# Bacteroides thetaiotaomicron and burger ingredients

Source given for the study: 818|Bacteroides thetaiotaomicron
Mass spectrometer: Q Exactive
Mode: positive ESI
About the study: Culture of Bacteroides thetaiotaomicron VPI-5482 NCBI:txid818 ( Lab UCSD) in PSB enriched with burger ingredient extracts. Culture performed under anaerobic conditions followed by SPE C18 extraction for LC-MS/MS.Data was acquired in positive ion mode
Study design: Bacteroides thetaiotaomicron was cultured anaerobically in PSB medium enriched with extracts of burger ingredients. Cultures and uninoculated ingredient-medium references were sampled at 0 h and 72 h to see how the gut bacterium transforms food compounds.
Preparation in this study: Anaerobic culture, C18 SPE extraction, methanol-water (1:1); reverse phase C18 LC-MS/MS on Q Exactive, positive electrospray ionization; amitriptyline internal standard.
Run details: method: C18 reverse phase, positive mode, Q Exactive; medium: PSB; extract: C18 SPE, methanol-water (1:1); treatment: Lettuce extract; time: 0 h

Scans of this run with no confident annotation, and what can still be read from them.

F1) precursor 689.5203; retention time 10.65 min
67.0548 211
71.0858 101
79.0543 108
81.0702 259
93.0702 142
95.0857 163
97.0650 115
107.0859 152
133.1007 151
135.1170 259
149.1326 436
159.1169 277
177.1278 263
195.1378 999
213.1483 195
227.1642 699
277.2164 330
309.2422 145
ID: Tentative composition C38H73O10+. This scan alone may not settle the call. Estimated probability 0.73.
Assigned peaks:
- 67.0548 = C5H7+
- 71.0858 = C5H11+
- 79.0543 = C6H7+
- 81.0702 = C6H9+
- 93.0702 = C7H9+
- 95.0857 = C7H11+
- 97.0650 = C6H9O+
- 107.0859 = C8H11+
- 133.1007 = C10H13+
- 135.1170 = C10H15+
- 149.1326 = C11H17+
- 159.1169 = C12H15+
- 177.1278 = C12H17O+
- 195.1378 = C12H19O2+
- 213.1483 = C12H21O3+
- 227.1642 = C13H23O3+
- 277.2164 = C18H29O2+
- 309.2422 = C19H33O3+

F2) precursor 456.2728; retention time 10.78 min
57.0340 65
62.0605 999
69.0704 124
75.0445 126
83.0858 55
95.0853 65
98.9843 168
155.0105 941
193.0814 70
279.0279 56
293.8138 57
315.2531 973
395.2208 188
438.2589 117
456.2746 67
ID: Tentative composition C20H43NO8P+. This scan alone may not settle the call. Estimated probability 0.70.
Assigned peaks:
- 57.0340 = C3H5O+
- 62.0605 = C2H8NO+
- 69.0704 = C5H9+
- 75.0445 = C3H7O2+
- 83.0858 = C6H11+
- 95.0853 = C7H11+
- 98.9843 = H4O4P+
- 155.0105 = C3H8O5P+
- 315.2531 = C18H35O4+ (C2H8NO4P lost)
- 395.2208 = C18H36O7P+ (C2H7NO lost)
- 456.2746 = precursor

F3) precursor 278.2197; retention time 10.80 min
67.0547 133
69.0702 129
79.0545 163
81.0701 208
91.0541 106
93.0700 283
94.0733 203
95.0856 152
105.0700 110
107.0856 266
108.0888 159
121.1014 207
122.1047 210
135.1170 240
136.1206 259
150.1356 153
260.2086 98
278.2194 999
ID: The ion is C18H29O2+. The selected precursor is its M+1 isotope peak. Estimated probability 0.98.

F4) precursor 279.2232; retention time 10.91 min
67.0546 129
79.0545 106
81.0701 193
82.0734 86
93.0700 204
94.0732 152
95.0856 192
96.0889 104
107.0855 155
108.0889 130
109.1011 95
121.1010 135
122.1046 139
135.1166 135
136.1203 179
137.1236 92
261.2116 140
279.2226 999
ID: Mass differences fit H2O to 261.2116. Low-mass fragments fit 79.0545 C6H7+, 67.0546 C5H7+. No formula scored well. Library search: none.

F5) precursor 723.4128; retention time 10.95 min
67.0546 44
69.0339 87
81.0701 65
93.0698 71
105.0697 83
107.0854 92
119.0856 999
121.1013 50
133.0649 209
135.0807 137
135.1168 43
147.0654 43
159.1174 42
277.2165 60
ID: Low-mass fragments fit 135.0807 C9H11O+, 119.0856 C9H11+, 107.0854 C8H11+, 105.0697 C8H9+, 93.0698 C7H9+, 81.0701 C6H9+, 69.0339 C4H5O+. Formula candidates: C42H59O10+, score 0.16. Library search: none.

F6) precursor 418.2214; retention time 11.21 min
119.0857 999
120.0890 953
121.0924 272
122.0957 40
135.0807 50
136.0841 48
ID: Low-mass fragments fit 135.0807 C9H11O+, 119.0857 C9H11+. No formula scored well. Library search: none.

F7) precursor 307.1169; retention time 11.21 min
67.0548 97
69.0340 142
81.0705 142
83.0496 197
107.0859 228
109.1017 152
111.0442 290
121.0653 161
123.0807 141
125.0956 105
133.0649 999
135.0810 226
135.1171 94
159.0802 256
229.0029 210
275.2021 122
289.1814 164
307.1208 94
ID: Tentative composition C16H19O6+. This scan alone may not settle the call. Estimated probability 0.77.
Assigned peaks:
- 67.0548 = C5H7+
- 69.0340 = C4H5O+
- 81.0705 = C6H9+
- 83.0496 = C5H7O+
- 107.0859 = C8H11+
- 109.1017 = C8H13+ (C8H6O6 lost)
- 111.0442 = C6H7O2+ (C10H12O4 lost)
- 121.0653 = C8H9O+ (C8H10O5 lost)
- 123.0807 = C8H11O+ (C8H8O5 lost)
- 125.0956 = C8H13O+ (C8H6O5 lost)
- 133.0649 = C9H9O+ (C7H10O5 lost)
- 135.0810 = C9H11O+ (C7H8O5 lost)
- 135.1171 = C10H15+ (C6H4O6 lost)
- 159.0802 = C11H11O+ (C5H8O5 lost)
- 307.1208 = precursor

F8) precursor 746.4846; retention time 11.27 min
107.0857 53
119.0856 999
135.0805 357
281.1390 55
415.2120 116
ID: Low-mass fragments fit 135.0805 C9H11O+, 119.0856 C9H11+, 107.0857 C8H11+. No formula scored well. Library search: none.

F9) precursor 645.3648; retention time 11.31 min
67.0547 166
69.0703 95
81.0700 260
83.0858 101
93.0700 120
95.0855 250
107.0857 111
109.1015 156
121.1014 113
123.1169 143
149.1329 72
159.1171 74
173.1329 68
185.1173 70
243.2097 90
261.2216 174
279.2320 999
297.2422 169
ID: Formula candidates: C36H53O10+, score 0.52. The first would be C36H52O10 as [M+H]+. Assuming C36H53O10+: fragments: 297.2422 C18H33O3+, 279.2320 C18H31O2+, 261.2216 C18H29O+, 185.1173 C10H17O3+, 173.1329 C13H17+, 159.1171 C12H15+, 149.1329 C11H17+, 123.1169 C9H15+, 121.1014 C9H13+, 109.1015 C8H13+, 107.0857 C8H11+, 95.0855 C7H11+, 93.0700 C7H9+, 83.0858 C6H11+, 81.0700 C6H9+, 69.0703 C5H9+, 67.0547 C5H7+. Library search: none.

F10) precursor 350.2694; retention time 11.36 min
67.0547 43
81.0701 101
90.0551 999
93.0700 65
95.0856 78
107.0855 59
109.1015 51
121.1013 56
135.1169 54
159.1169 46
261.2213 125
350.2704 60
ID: Tentatively the lipid FA 18:3 amide of alanine (C21H35NO3, [M+H]+). Estimated probability 0.74.
Assigned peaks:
- 67.0547 = C5H7+
- 81.0701 = C6H9+
- 90.0551 = C3H8NO2+
- 93.0700 = C7H9+
- 95.0856 = C7H11+
- 107.0855 = C8H11+
- 109.1015 = C8H13+
- 121.1013 = C9H13+
- 135.1169 = C10H15+
- 159.1169 = C12H15+ (C9H21NO3 lost)
- 261.2213 = C18H29O+ (C3H7NO2 lost)
- 350.2704 = precursor

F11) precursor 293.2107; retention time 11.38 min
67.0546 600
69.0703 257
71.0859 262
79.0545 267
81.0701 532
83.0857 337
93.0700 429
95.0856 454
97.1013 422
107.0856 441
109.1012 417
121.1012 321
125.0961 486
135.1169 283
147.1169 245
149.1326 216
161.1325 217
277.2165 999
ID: The ion is C18H29O3+. Estimated probability 1.00.
Assigned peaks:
- 67.0546 = C5H7+
- 69.0703 = C5H9+
- 71.0859 = C5H11+
- 79.0545 = C6H7+
- 81.0701 = C6H9+
- 83.0857 = C6H11+
- 93.0700 = C7H9+
- 95.0856 = C7H11+ (C11H18O3 lost)
- 97.1013 = C7H13+ (C11H16O3 lost)
- 107.0856 = C8H11+ (C10H18O3 lost)
- 109.1012 = C8H13+ (C10H16O3 lost)
- 121.1012 = C9H13+ (C9H16O3 lost)
- 125.0961 = C8H13O+ (C10H16O2 lost)
- 135.1169 = C10H15+ (C8H14O3 lost)
- 147.1169 = C11H15+ (C7H14O3 lost)
- 149.1326 = C11H17+ (C7H12O3 lost)
- 161.1325 = C12H17+ (C6H12O3 lost)

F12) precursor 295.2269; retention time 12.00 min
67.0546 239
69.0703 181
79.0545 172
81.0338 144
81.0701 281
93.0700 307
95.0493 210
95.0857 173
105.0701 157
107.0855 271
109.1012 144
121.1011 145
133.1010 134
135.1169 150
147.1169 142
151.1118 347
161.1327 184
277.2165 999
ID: C18H31O3+; most likely C18H30O3 as [M+H]+. No structure assigned. Estimated probability 0.99.
Assigned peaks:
- 67.0546 = C5H7+
- 69.0703 = C5H9+
- 79.0545 = C6H7+
- 81.0338 = C5H5O+
- 81.0701 = C6H9+
- 93.0700 = C7H9+
- 95.0493 = C6H7O+
- 95.0857 = C7H11+
- 105.0701 = C8H9+ (C10H22O3 lost)
- 107.0855 = C8H11+ (C10H20O3 lost)
- 109.1012 = C8H13+ (C10H18O3 lost)
- 121.1011 = C9H13+ (C9H18O3 lost)
- 133.1010 = C10H13+ (C8H18O3 lost)
- 135.1169 = C10H15+ (C8H16O3 lost)
- 147.1169 = C11H15+ (C7H16O3 lost)
- 151.1118 = C10H15O+ (C8H16O2 lost)
- 161.1327 = C12H17+ (C6H14O3 lost)
- 277.2165 = C18H29O2+ (H2O lost)

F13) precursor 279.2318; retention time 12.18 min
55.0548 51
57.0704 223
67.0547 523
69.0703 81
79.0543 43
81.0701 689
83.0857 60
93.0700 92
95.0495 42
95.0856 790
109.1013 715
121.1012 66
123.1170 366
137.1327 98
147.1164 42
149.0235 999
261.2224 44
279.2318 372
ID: The ion is C18H31O2+. Estimated probability 1.00.
Assigned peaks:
- 55.0548 = C4H7+
- 57.0704 = C4H9+
- 67.0547 = C5H7+
- 69.0703 = C5H9+
- 79.0543 = C6H7+
- 81.0701 = C6H9+ (C12H22O2 lost)
- 83.0857 = C6H11+ (C12H20O2 lost)
- 93.0700 = C7H9+ (C11H22O2 lost)
- 95.0495 = C6H7O+ (C12H24O lost)
- 95.0856 = C7H11+ (C11H20O2 lost)
- 109.1013 = C8H13+ (C10H18O2 lost)
- 121.1012 = C9H13+ (C9H18O2 lost)
- 123.1170 = C9H15+ (C9H16O2 lost)
- 137.1327 = C10H17+ (C8H14O2 lost)
- 147.1164 = C11H15+ (C7H16O2 lost)
- 261.2224 = C18H29O+ (H2O lost)
- 279.2318 = precursor

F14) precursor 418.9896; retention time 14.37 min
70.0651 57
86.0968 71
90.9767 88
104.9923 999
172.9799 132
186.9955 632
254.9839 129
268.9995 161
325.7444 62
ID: Low-mass fragments fit 86.0968 C5H12N+, 70.0651 C4H8N+. No formula scored well. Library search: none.
